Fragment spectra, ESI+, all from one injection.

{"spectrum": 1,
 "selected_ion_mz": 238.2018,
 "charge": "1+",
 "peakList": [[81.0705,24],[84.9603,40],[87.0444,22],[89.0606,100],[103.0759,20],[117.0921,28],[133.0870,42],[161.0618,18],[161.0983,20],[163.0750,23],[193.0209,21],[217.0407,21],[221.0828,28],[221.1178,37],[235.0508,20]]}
Tentative composition C11H28NO4+. This spectrum alone may not be enough to confirm it. Much of the strong signal is not assigned to this ion. Retention 1.7 min.

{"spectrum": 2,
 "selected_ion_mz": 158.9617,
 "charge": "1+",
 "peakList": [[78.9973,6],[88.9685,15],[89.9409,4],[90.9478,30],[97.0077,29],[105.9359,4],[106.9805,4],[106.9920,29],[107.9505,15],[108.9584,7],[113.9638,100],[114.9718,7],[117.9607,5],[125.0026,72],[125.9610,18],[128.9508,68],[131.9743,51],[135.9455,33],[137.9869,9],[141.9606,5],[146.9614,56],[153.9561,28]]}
Likely inorganic or metal-containing ion. Retention 1.7 min.

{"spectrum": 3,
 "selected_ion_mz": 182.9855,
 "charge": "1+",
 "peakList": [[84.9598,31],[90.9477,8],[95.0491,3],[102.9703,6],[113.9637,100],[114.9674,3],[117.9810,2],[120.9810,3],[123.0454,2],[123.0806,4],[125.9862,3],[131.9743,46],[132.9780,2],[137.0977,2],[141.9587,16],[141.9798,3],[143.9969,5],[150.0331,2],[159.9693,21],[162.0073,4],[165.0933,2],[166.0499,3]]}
Likely inorganic or metal-containing ion. Retention 1.7 min.

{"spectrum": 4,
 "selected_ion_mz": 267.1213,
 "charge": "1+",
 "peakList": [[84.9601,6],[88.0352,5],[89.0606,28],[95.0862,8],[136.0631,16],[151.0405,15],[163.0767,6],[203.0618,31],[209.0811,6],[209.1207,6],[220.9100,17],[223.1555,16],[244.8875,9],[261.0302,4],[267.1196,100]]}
Tentative composition C12H20NaO5+. This ion alone may not settle the call. Retention 1.7 min.

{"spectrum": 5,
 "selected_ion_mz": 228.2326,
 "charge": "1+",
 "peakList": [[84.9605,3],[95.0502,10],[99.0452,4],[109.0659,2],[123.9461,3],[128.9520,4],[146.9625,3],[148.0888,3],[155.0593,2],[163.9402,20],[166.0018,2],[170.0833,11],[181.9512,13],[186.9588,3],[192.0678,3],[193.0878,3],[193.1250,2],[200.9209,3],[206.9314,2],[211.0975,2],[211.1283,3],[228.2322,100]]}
Likely inorganic or metal-containing ion. Retention 1.7 min.

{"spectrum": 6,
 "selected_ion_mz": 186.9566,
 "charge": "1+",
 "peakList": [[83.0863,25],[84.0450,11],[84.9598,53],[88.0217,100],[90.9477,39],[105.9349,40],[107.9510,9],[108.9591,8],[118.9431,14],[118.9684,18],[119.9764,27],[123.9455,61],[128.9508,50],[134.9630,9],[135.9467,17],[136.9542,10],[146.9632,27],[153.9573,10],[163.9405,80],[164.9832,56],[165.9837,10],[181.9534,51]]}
Likely inorganic or metal-containing ion. Retention 1.7 min.

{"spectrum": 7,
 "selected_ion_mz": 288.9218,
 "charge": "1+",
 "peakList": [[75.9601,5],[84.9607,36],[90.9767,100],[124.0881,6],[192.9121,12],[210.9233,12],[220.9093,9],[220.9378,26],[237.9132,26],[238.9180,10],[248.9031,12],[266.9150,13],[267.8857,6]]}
Likely inorganic or metal-containing ion. Retention 1.7 min.

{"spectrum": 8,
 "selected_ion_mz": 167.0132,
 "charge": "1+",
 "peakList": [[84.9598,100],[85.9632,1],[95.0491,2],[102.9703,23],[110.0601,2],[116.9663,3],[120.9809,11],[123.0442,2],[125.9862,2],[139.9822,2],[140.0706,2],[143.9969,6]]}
Likely inorganic or metal-containing ion. Retention 1.7 min.

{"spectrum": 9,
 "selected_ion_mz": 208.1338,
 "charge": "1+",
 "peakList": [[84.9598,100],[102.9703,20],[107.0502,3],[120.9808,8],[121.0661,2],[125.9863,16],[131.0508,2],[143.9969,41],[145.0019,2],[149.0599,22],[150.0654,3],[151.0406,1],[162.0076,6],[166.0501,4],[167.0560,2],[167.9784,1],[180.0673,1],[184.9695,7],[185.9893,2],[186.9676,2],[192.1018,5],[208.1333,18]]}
Tentative composition C12H18NO2+. Much of the strong signal is not assigned to this ion. Retention 1.7 min.

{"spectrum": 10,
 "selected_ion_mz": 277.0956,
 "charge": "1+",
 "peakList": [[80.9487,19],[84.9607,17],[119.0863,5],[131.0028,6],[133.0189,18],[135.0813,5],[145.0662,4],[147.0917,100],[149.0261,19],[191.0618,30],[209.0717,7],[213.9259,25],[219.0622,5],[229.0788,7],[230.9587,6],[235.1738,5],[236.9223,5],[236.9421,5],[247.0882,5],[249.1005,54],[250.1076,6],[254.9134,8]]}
Reads as calcium adduct ion (CaC10H21O6+). This scan alone may not settle the call. Retention 1.7 min.

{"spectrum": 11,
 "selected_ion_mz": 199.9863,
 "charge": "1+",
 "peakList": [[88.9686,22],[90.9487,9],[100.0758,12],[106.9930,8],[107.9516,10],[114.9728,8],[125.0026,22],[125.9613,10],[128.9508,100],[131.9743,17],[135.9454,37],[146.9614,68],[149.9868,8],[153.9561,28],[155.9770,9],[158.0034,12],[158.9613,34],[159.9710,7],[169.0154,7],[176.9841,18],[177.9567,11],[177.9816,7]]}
Likely inorganic or metal-containing ion. Retention 1.7 min.

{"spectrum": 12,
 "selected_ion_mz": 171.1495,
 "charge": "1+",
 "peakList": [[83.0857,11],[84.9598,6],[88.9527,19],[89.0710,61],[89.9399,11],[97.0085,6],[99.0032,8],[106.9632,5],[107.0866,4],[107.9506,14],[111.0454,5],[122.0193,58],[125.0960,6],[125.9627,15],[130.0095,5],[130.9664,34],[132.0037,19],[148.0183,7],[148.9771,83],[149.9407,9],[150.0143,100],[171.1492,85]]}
Tentative composition C9H19N2O+. This spectrum alone may not be enough to confirm it. Much of the strong signal is not assigned to this ion. Retention 1.7 min.

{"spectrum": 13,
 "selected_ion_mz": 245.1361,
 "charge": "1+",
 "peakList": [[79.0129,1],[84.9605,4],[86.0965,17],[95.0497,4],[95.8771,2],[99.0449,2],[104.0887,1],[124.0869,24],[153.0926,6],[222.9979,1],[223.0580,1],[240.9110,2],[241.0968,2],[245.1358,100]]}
Ranked ion formulas (unconfirmed): C8H17N6O3+, score 0.14. Small ions: 124.0869 C6H10N3+, 86.0965 C5H12N+. Commonly read as 86.0965 (leucine or isoleucine immonium), though other structures fit. Retention 1.7 min.

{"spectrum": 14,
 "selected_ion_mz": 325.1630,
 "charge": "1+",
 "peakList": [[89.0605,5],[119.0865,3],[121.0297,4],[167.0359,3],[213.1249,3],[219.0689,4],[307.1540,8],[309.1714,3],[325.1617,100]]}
Tentative composition C15H26NaO6+. This scan alone may not settle the call. Retention 1.7 min.

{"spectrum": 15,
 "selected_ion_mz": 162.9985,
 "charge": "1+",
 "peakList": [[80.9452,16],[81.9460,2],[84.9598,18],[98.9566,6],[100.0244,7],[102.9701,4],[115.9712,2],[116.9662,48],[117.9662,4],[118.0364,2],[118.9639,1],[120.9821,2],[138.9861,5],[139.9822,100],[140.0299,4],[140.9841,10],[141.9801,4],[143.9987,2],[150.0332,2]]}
Likely inorganic or metal-containing ion. Retention 1.7 min.

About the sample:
Organism: Zea mays
Instrument: Q-Exactive
Preparation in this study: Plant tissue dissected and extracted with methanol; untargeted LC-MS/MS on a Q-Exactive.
Treatment: untreated control
Material: corn plant tissue
Extract: methanol
Study: Corn-Bacillus Interaction V
Keywords: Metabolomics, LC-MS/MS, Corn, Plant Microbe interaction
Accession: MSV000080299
